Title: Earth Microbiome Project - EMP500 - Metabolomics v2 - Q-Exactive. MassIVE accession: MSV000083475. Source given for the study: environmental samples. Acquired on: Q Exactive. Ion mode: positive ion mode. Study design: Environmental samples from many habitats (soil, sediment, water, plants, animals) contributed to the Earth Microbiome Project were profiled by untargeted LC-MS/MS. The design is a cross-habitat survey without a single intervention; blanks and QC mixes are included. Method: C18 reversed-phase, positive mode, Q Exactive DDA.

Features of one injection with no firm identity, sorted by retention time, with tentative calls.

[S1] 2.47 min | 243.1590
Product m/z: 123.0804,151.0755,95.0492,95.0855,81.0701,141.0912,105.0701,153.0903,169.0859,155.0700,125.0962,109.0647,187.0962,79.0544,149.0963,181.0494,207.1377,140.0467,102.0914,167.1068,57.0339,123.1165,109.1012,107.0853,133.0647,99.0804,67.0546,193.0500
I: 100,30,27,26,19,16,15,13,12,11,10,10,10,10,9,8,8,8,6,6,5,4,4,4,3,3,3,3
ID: Fragments: 123.0804 C8H11O+, 95.0855 C7H11+, 95.0492 C6H7O+. Likely formula C13H22O4 ([M+H]+, ion C13H23O4+). Estimated probability 0.88.

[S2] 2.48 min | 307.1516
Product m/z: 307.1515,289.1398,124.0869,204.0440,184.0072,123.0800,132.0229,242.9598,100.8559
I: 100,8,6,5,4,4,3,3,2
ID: Ion formula probably C15H24NaO5+. This scan alone may not settle the call.

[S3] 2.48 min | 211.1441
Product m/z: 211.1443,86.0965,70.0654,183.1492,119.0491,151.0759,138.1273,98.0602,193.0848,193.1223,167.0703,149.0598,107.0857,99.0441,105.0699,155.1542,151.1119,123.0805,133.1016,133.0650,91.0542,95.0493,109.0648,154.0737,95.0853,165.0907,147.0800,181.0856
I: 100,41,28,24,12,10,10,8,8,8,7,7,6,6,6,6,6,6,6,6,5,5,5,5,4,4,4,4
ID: Peaks explained: 183.1492 C10H19N2O+, 86.0965 C5H12N+, 70.0654 C4H8N+. [M+H]+ of C11H18N2O2; probably Cyclo(proline-leucine), CC(C)CC1NC(=O)C2CCCN2C1=O or a near isomer. Estimated probability 0.80.
Candidates for C11H18N2O2 [M+H]+, with the chance of each: Cyclo(proline-leucine), CC(C)CC1NC(=O)C2CCCN2C1=O, p=0.80 | other, p=0.20
